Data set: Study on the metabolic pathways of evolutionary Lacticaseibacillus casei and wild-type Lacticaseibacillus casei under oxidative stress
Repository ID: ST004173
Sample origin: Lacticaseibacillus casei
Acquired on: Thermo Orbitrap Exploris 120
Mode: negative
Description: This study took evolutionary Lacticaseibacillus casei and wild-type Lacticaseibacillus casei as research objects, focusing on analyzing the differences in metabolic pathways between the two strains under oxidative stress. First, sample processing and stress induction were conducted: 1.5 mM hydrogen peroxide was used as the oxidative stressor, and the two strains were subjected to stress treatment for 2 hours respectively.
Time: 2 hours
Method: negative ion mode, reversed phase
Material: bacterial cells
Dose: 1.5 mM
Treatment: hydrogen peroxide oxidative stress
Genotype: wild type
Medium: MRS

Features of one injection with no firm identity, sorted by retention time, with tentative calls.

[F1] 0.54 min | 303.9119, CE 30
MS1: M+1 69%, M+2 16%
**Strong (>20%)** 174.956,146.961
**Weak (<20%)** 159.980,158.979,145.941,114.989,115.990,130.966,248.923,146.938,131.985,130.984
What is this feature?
Reads as inorganic or metal-containing ion. (p = 0.80)

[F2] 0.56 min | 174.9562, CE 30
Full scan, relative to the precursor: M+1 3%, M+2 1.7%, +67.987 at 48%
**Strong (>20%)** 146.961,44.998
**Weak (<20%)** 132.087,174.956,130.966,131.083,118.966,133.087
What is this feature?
Losses from the precursor: CO to 146.961. No formula scored well. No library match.

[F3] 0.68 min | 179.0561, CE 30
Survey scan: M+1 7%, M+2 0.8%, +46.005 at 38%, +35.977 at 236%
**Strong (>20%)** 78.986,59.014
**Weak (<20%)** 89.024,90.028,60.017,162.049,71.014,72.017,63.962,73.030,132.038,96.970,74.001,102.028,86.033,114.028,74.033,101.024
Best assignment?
The ion is C6H11O6-. Much of the strong signal is not assigned to this ion.
